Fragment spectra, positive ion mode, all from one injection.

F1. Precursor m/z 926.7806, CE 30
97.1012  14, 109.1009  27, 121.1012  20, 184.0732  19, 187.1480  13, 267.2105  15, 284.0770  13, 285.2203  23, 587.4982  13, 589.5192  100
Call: Fragments with one fitting formula: 121.1012 C9H13+, 109.1009 C8H13+, 97.1012 C7H13+. No formula scored well. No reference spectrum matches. Retention 1154 s.

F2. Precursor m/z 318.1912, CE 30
97.0645  87 <C6H9O+>, 99.0441  100 <C5H7O2+>, 101.0598  77 <C5H9O2+>, 115.0749  85 <C6H11O2+>, 124.9550  65
Call: Tentative composition C15H28NO6+. A better scan would help confirm this. (p = 0.71). Retention 1155 s.

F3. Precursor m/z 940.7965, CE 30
105.0700  63 <C8H9+>, 107.0852  90 <C8H11+>, 117.0693  95 <C9H9+>, 119.0853  100 <C9H11+>, 121.1009  85 <C9H13+>, 131.0851  96 <C10H11+>, 133.1008  77 <C10H13+>, 159.1169  74 <C12H15+>, 201.1632  93 <C15H21+>, 603.5339  55 <C39H71O4+>
Call: Tentative composition C59H106NO7+. The spectrum may be mixed. Retention 1157 s.

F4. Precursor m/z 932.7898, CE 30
102.1278  71, 109.1012  93 <C8H13+>, 121.1018  70 <C9H13+>, 135.1172  70 <C10H15+>, 173.1331  76 <C13H17+>, 487.7320  67, 600.5151  100, 603.5392  69, 604.5408  85 <C39H72O4+•>, 819.4559  66
Call: Tentative composition C57H106NO8+. A better scan would help confirm this. (p = 0.72). Retention 1156 s.

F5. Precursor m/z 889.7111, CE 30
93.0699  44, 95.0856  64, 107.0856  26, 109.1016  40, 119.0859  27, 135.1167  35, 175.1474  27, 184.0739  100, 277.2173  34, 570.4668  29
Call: Fragments with one fitting formula: 135.1167 C10H15+, 107.0856 C8H11+, 95.0856 C7H11+, 93.0699 C7H9+. No formula scored well. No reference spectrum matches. The spectrum may be mixed. Retention 1157 s.

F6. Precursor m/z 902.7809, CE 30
95.0856  100 <C7H11+>, 107.0861  47 <C8H11+>, 109.1010  61 <C8H13+>, 121.1014  70 <C9H13+>, 135.1167  87 <C10H15+>, 261.2229  46, 563.5037  87 <C36H67O4+>, 585.4885  96, 589.5209  65, 599.5031  56 <C39H67O4+>
Call: Ion C56H104NO7+, likely [M+NH4]+ of C56H100O7; structure open. (p = 0.94). Retention 1151 s.

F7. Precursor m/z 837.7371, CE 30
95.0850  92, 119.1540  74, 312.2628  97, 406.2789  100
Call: Tentative composition C51H98NO7+. What was isolated is the M+1 isotope of that ion. (p = 0.69). Retention 1153 s.

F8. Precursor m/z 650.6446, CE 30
151.1768  15, 225.8042  15, 238.2530  17 <C16H32N+>, 245.2488  16, 250.2523  100 <C17H32N+>, 310.7353  16, 650.6440  18 <C42H84NO3+ precursor>
Call: Probably Cer 42:1;O2, C42H83NO3, as [M+H]+. (p = 0.74). Retention 1156 s.

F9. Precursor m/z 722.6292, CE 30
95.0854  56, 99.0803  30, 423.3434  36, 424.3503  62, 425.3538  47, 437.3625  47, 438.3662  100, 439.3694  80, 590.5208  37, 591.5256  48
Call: Tentative composition C44H84NO6+. Retention 1154 s.

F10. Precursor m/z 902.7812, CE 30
95.0854  38 <C7H11+>, 109.1012  43 <C8H13+>, 121.1010  30 <C9H13+>, 135.1176  30, 261.2211  48 <C18H29O+>, 585.4972  28, 587.5059  26, 588.5015  26, 589.5168  100 <C38H69O4+>, 599.5027  56 <C39H67O4+>
Call: Ion C56H104NO7+, likely [M+NH4]+ of C56H100O7; structure open. (p = 0.94). Retention 1157 s.

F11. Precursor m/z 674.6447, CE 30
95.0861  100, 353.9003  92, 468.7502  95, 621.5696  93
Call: Ion formula C44H84NO3+; adduct and structure open. A better scan would help confirm this. Much of the strong signal is not assigned to this ion. Retention 1156 s.

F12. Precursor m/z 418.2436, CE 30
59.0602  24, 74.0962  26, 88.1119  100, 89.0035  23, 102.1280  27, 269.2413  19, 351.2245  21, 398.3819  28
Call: Fragments with one fitting formula: 102.1280 C6H16N+, 88.1119 C5H14N+, 74.0962 C4H12N+, 59.0602 C2H7N2+. No formula scored well. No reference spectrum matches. The spectrum may be mixed. Retention 1156 s.

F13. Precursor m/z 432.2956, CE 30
88.1120  100 <C5H14N+>, 102.1268  15 <C6H16N+>, 159.0660  19, 340.2338  16, 355.2834  16 <C21H39O4+ loss of CH3NO3>
Call: Tentative composition C22H42NO7+. A better scan would help confirm this. (p = 0.71) The spectrum may be mixed. Retention 1153 s.

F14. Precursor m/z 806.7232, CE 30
88.1119  26, 101.9805  7, 102.1275  100, 115.1173  8, 173.1717  7, 184.0735  25 <C9H12O4+•>, 388.7168  7, 589.5239  12, 732.6094  7
Call: Tentative composition C50H96NO6+. (p = 0.71). Retention 1155 s.

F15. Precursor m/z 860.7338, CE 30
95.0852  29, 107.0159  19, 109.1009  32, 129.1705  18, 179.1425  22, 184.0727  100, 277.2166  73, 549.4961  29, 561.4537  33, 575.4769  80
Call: Fragments with one fitting formula: 109.1009 C8H13+, 95.0852 C7H11+. No formula scored well. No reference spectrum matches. Retention 1153 s.

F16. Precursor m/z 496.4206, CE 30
54.9392  34, 70.8888  35, 88.1120  54, 89.0596  100, 108.0923  29, 133.0864  98, 177.1119  41, 283.1753  55 <C12H27O7+>
Call: Tentative composition C26H58NO7+. (p = 0.68). Retention 1154 s.

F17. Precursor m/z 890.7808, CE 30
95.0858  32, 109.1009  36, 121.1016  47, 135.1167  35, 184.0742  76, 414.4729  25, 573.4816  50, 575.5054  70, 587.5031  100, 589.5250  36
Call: Fragments with one fitting formula: 135.1167 C10H15+, 109.1009 C8H13+. No formula scored well. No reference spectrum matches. Retention 1154 s.

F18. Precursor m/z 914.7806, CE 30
109.1006  25 <C8H13+>, 121.1011  40 <C9H13+>, 135.1170  44 <C10H15+>, 175.1480  26 <C13H19+>, 277.2153  33 <C18H29O2+>, 287.2359  73 <C20H31O+>, 325.2745  38, 575.5032  100 <C37H67O4+>, 601.4888  44, 611.5047  56
Call: Tentative composition C57H104NO7+. A better scan would help confirm this. (p = 0.89). Retention 1156 s.

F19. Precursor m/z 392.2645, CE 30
57.0698  13 <C4H9+>, 71.0854  16 <C5H11+>, 74.0965  4 <C4H12N+>, 88.1121  14 <C5H14N+>, 149.0231  100 <C8H5O3+>, 150.0266  43, 167.0336  12 <C8H7O4+>, 168.0383  6
Call: Tentative composition C19H38NO7+. Another ion of the same compound would help confirm this. (p = 0.71) The spectrum may be mixed. Retention 1156 s.

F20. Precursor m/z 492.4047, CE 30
59.0603  9, 60.0810  5 <C3H10N+>, 88.1119  16 <C5H14N+>, 102.1275  100 <C6H16N+>, 363.6516  5, 383.9200  4
Call: Tentative composition C30H54NO4+. (p = 0.65). Retention 1156 s.

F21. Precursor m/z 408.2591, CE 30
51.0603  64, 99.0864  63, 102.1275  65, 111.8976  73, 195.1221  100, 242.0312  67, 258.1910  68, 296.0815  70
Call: Tentative composition C19H38NO8+. A better scan would help confirm this. Much of the strong signal is not assigned to this ion. Retention 1153 s.

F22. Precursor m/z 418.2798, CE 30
74.0963  23 <C4H12N+>, 85.0567  15, 88.1119  100 <C5H14N+>, 122.0429  19, 145.0288  17 <C9H5O2+>, 201.1134  17, 304.3518  15, 357.3659  15
Call: Tentative composition C21H40NO7+. A better scan would help confirm this. (p = 0.83). Retention 1153 s.

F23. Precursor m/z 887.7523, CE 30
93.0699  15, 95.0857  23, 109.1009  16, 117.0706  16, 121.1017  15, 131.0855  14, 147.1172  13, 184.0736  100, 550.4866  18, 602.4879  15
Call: Fragments with one fitting formula: 131.0855 C10H11+, 109.1009 C8H13+, 95.0857 C7H11+, 93.0699 C7H9+. No formula scored well. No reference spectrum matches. Retention 1156 s.

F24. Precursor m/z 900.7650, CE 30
95.0856  50 <C7H11+>, 109.1011  51 <C8H13+>, 121.1014  41 <C9H13+>, 135.1173  45 <C10H15+>, 161.1321  33 <C12H17+>, 201.1639  38 <C15H21+>, 581.4579  31, 587.5017  100 <C38H67O4+>, 589.5233  30, 603.5020  31
Call: Tentative composition C56H102NO7+. Retention 1156 s.

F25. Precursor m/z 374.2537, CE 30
74.0965  42 <C4H12N+>, 88.1120  100 <C5H14N+>, 107.8872  19, 187.0590  23 <C8H11O5+>, 368.2051  19
Call: Tentative composition C19H36NO6+. A better scan would help confirm this. (p = 0.87) The spectrum may be mixed. Retention 1156 s.

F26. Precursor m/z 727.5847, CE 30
95.0855  3 <C7H11+>, 423.3462  4 <C26H47O4+>, 437.3643  7, 445.3273  3 <C26H46NaO4+>, 459.3470  8 <C29H47O4+>, 575.4962  2, 589.5264  3, 603.5417  2, 611.5002  4 <C38H68NaO4+>, 727.5844  100 <C44H80NaO6+ precursor>
Call: Tentative composition C44H80NaO6+. Retention 1155 s.

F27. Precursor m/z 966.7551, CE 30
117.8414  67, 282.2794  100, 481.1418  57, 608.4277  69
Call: Ion formula C63H100NO6+; adduct and structure open. A better scan would help confirm this. Retention 1155 s.

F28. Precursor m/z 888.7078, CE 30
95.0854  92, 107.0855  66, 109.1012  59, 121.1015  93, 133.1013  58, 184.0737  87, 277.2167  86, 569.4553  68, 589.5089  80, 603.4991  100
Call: Fragments with one fitting formula: 133.1013 C10H13+, 109.1012 C8H13+, 107.0855 C8H11+, 95.0854 C7H11+. No formula scored well. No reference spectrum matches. The spectrum may be mixed. Retention 1156 s.

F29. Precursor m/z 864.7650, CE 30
95.0854  47 <C7H11+>, 97.1012  27 <C7H13+>, 109.1013  26 <C8H13+>, 123.1171  21 <C9H15+>, 135.1165  22 <C10H15+>, 547.4719  32 <C35H63O4+>, 549.4873  100 <C35H65O4+>, 561.4861  75 <C36H65O4+>, 575.5031  28 <C37H67O4+>, 587.5052  60
Call: Tentative composition C53H102NO7+. Retention 1153 s.

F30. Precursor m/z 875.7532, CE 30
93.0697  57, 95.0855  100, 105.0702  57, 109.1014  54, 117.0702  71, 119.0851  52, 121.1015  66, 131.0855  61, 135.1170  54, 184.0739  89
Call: Fragments with one fitting formula: 135.1170 C10H15+, 131.0855 C10H11+, 119.0851 C9H11+, 109.1014 C8H13+, 95.0855 C7H11+, 93.0697 C7H9+. No formula scored well. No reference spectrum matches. The spectrum may be mixed. Retention 1155 s.

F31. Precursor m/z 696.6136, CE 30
81.0698  18 <C6H9+>, 85.0647  23 <C5H9O+>, 95.0856  22 <C7H11+>, 109.1011  16 <C8H13+>, 383.3145  16 <C23H43O4+>, 409.3319  83, 411.3475  100, 423.3466  49 <C26H47O4+>, 563.5047  35 <C39H65NO+•>, 577.5215  50 <C40H67NO+•>
Call: Ion formula C42H82NO6+; adduct and structure open. Likely class: Glycerolipids. (p = 0.99). Retention 1156 s.

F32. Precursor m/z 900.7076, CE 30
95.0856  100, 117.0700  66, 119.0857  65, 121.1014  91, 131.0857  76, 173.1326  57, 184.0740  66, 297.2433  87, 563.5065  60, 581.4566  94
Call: Fragments with one fitting formula: 173.1326 C13H17+, 131.0857 C10H11+, 121.1014 C9H13+, 119.0857 C9H11+, 117.0700 C9H9+, 95.0856 C7H11+. No formula scored well. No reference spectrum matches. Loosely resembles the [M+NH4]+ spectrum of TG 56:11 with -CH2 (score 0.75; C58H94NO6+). The spectrum may be mixed. Retention 1153 s.

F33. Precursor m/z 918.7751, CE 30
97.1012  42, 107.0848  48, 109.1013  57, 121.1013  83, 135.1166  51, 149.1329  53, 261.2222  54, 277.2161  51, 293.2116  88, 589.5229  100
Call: Fragments with one fitting formula: 135.1166 C10H15+, 121.1013 C9H13+, 109.1013 C8H13+, 97.1012 C7H13+. No formula scored well. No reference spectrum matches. Retention 1151 s.

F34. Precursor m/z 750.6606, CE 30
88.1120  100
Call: Tentative composition C46H88NO6+. (p = 0.85). Retention 1156 s.

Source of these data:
Sample origin: Caenorhabditis elegans
MS platform: Thermo Orbitrap ID-X Tribrid
Method: positive mode lipidomics, C18
Material: whole worms (day 1 adults)
Genotype: wild type
Medium: NGM plates with OP50, 51 mM NaCl
Time: day 1 adult
Sample: sample source: C.Elegans tissue
Data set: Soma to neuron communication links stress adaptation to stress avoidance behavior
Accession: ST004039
